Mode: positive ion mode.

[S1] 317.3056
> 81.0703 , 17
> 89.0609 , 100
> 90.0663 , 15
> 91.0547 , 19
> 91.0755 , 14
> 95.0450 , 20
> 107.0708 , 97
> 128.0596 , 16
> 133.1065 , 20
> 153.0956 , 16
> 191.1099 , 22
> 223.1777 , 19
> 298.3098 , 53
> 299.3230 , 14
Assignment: Ion formula C19H41O3+; adduct and structure open. This scan alone may not settle the call. Observed at 6.7 min.

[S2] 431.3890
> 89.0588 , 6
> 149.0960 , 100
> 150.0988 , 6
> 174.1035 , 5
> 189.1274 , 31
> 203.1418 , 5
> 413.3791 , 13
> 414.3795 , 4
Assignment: [M+H]+ of C29H50O2; a weak lead is alpha-Tocopherol, Cc1c(C)c2c(c(C)c1O)CCC(C)(CCCC(C)CCCC(C)CCCC(C)C)O2 or something close to it. Observed at 6.1 min.
Peak assignments: 149.0960: C10H13O+; 189.1274: C13H17O+; 413.3791: C29H49O+
Possible structures for C29H50O2 [M+H]+ (probability): 0.06 alpha-Tocopherol, Cc1c(C)c2c(c(C)c1O)CCC(C)(CCCC(C)CCCC(C)CCCC(C)C)O2; 0.06 Cc1cc(C)c2c(c1C)OC(C)(CCCC(C)CCCC(C)CCCC(C)C)C(O)C2; 0.06 Cc1cc(C)c2c(c1C)OC(C)(CCCC(C)CCCC(C)CCCC(C)CO)CC2 (in silico); 0.04 Cc1c(C)c2c(c(C)c1O)CC(C)(CCCC(C)CCCC(C)CCCC(C)C)OC2; 0.78 other

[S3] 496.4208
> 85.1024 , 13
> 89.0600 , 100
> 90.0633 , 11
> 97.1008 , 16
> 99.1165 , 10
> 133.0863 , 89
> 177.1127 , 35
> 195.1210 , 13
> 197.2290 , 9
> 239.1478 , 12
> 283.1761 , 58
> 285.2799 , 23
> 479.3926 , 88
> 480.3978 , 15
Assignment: [M+NH4]+ of C26H54O7; a weak lead is 3,6,9,12,15,18-Hexaoxadotriacontan-1-ol, CCCCCCCCCCCCCCOCCOCCOCCOCCOCCOCCO or something close to it. Observed at 6.0 min.
Peak assignments: 97.1008: C7H13+; 99.1165: C7H15+; 283.1761: C12H27O7+
Possible structures for C26H54O7 [M+NH4]+ (probability): 0.63 3,6,9,12,15,18-Hexaoxadotriacontan-1-ol, CCCCCCCCCCCCCCOCCOCCOCCOCCOCCOCCO; 0.37 other

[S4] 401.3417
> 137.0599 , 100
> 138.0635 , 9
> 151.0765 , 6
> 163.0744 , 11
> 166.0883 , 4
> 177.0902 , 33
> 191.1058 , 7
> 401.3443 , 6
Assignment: Best ion formula, uncertain: C27H45O2+. This ion alone may not settle the call. Observed at 6.6 min.
Peak assignments: 137.0599: C8H9O2+; 151.0765: C9H11O2+; 401.3443: precursor

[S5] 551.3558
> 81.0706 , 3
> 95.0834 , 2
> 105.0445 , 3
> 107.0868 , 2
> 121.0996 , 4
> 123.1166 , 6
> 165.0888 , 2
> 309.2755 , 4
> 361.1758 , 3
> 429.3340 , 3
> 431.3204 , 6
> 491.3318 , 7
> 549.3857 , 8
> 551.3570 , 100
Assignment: By mass alone: 123.1166 C9H15+, 105.0445 C6H5N2+. Formula: undetermined. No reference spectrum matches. Observed at 6.5 min.

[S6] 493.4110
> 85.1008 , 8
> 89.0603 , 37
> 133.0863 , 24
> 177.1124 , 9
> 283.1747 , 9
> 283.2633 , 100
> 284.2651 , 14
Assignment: By mass alone: 133.0863 C6H13O3+, 89.0603 C4H9O2+. Tentative formulas, best first: C27H57O7+ 0.11. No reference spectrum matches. Observed at 6.4 min.

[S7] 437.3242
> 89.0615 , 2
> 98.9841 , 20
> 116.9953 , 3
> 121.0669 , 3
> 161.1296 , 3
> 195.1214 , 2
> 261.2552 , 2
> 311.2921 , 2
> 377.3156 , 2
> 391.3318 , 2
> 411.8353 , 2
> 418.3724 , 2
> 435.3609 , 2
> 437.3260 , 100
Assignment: Formula: undetermined. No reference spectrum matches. Observed at 6.7 min.

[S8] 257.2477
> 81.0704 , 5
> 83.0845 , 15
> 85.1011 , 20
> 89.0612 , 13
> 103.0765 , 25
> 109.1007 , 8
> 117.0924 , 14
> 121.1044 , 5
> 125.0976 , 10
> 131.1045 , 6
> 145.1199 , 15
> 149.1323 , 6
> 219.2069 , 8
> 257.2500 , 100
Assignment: By mass alone: 85.1011 C6H13+. Formula: undetermined. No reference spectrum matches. Observed at 6.7 min.

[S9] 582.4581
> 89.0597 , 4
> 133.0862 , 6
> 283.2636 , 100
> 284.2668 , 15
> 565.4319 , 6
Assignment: Likely CCCCCCCCCCCCCCCC(=O)OCCOCCOCCOCCOCCOCCOCCO or a close isomer (C30H60O9, [M+NH4]+). Observed at 6.4 min.
Peak assignments: 89.0597: C4H9O2+; 133.0862: C6H13O3+; 283.2636: C18H35O2+; 565.4319: C30H61O9+
Possible structures for C30H60O9 [M+NH4]+ (probability): 0.75 CCCCCCCCCCCCCCCC(=O)OCCOCCOCCOCCOCCOCCOCCO; 0.25 other

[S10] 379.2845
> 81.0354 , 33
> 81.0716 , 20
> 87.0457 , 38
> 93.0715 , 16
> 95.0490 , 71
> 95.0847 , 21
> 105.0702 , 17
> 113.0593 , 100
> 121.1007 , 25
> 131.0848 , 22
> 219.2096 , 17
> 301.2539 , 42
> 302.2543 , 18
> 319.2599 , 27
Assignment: Best ion formula, uncertain: C23H39O4+. This ion alone may not settle the call. Observed at 6.0 min.
Peak assignments: 95.0490: C6H7O+; 105.0702: C8H9+; 113.0593: C6H9O2+; 121.1007: C9H13+; 131.0848: C10H11+; 301.2539: C21H33O+

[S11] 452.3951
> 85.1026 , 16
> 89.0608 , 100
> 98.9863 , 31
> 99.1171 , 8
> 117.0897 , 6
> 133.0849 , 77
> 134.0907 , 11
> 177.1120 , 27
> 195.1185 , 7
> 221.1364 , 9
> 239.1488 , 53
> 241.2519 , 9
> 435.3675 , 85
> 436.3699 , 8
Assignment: Ion C24H54NO6+, likely [M+NH4]+ of C24H50O6; structure open. This scan alone may not settle the call. Observed at 6.0 min.
Peak assignments: 99.1171: C7H15+; 239.1488: C10H23O6+; 435.3675: C24H51O6+
Possible structures for C24H50O6 [M+NH4]+ (probability): 0.27 CCCCCCCCCCCCCCOCCOCCOCCOCCOCCO; 0.73 other

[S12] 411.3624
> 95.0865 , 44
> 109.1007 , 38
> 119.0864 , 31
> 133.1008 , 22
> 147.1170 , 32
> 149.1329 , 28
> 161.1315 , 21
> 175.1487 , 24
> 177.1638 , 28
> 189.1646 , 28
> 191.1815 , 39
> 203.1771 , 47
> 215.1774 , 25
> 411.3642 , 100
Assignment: Ion formula C29H47O+; adduct and structure open. This scan alone may not settle the call. Observed at 6.5 min.

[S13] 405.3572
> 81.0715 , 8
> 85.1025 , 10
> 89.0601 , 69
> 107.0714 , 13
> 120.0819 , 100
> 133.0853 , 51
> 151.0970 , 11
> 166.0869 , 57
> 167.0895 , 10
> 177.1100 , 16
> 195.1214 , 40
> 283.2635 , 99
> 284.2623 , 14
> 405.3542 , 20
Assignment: By mass alone: 166.0869 C9H12NO2+, 151.0970 C6H15O4+, 89.0601 C4H9O2+. Formula: undetermined. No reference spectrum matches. Observed at 6.5 min.

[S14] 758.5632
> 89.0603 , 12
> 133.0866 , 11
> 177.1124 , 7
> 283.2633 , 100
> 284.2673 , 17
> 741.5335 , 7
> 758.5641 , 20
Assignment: [M+NH4]+ of C38H76O13; a weak lead is CCCCCCCCCCCCCCCC(=O)OCCOCCOCCOCCOCCOCCOCCOCCOCCOCCOCCO or something close to it. Observed at 6.2 min.
Peak assignments: 89.0603: C4H9O2+; 133.0866: C6H13O3+; 177.1124: C8H17O4+; 283.2633: C18H35O2+; 758.5641: precursor
Possible structures for C38H76O13 [M+NH4]+ (probability): 0.41 CCCCCCCCCCCCCCCC(=O)OCCOCCOCCOCCOCCOCCOCCOCCOCCOCCOCCO; 0.59 other

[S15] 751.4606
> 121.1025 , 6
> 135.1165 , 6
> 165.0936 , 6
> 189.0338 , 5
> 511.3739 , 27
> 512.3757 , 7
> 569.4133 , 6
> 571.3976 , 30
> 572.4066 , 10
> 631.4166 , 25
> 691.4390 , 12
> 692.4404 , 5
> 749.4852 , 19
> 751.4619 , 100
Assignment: Neutral losses: C2H4O2 to 691.4390, C6H12O6 to 571.3976. Formula: undetermined. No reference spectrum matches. Observed at 6.6 min.

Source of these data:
Organism or sample type: Homo sapiens
MS platform: maXis
Sample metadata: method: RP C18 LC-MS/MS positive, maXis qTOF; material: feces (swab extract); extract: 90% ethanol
Title: AMG 500 antibiotics 09222016
